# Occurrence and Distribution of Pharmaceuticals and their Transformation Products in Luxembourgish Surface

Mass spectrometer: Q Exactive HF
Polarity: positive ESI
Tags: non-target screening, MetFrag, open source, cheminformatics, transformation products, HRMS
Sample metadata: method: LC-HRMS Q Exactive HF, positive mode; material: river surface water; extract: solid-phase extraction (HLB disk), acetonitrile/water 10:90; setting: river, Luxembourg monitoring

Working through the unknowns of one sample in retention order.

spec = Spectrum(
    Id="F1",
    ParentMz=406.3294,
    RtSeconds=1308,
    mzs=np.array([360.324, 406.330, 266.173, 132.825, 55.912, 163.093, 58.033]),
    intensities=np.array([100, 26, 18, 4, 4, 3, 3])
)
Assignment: Fragment formulas: 360.324 C22H43NNaO+, 266.173 C13H25NNaO3+. Ion formula probably C23H45NNaO3+. Estimated probability 0.74.

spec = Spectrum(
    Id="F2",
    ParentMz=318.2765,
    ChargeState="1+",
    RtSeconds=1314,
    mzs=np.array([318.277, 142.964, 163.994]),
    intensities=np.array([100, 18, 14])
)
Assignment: The ion is C19H37NNaO+. Another ion of the same compound would help confirm this.

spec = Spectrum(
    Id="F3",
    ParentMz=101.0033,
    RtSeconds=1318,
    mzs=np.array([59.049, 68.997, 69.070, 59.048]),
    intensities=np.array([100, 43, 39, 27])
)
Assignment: The ion is C2H6NaOS+. Another ion of the same compound would help confirm this.

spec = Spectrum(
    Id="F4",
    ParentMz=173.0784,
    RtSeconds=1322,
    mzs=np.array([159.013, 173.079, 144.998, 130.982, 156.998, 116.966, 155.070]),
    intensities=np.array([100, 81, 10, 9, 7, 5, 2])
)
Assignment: Ion formula probably C6H14NaO4+. Another ion of the same compound would help confirm this.

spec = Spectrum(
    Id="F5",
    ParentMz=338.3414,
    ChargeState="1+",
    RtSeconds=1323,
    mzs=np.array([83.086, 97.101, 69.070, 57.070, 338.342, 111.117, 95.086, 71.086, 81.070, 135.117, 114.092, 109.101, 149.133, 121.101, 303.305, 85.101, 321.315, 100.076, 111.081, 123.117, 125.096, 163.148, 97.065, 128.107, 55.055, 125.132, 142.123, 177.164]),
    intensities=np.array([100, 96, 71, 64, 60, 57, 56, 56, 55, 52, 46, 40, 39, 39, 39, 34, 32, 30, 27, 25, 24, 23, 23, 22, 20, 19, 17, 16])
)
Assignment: Fragment formulas: 97.101 C7H13+, 83.086 C6H11+, 69.070 C5H9+, 57.070 C4H9+. Ion C22H44NO+, likely [M+H]+ of C22H43NO; structure open. Likely class: Fatty Acyls. Estimated probability 0.96.

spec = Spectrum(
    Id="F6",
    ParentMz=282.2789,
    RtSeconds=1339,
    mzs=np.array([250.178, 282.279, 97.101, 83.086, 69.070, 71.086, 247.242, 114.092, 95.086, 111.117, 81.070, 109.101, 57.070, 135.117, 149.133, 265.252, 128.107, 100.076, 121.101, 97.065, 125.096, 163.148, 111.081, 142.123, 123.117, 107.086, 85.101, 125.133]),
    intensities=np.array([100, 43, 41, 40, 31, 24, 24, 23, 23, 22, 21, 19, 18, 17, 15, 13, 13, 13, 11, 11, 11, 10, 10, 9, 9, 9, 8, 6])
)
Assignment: The ion is C18H36NO+. Likely class: Fatty Acyls. Estimated probability 0.99.

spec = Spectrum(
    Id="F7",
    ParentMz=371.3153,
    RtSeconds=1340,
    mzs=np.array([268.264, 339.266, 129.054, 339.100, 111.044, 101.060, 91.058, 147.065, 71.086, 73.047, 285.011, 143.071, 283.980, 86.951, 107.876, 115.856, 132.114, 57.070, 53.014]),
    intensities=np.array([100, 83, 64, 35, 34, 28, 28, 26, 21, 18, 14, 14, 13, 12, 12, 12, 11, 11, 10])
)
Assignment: Fragments: 129.054 C6H9O3+, 111.044 C6H7O2+. The ion is C22H43O4+.

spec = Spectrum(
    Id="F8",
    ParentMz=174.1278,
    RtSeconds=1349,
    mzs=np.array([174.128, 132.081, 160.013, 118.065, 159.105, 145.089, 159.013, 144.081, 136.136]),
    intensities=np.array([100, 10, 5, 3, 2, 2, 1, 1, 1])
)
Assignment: Fragment formulas: 144.081 C10H10N+, 132.081 C9H10N+, 118.065 C8H8N+. [M+H]+ of C12H15N; best candidate, uncertain: 2,2,4-Trimethyl-1,2-dihydroquinoline, CC1=CC(C)(C)Nc2ccccc21. Estimated probability 0.68.
Ranked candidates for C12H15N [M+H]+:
- 2,2,4-Trimethyl-1,2-dihydroquinoline, CC1=CC(C)(C)Nc2ccccc21 0.68
- something else 0.32
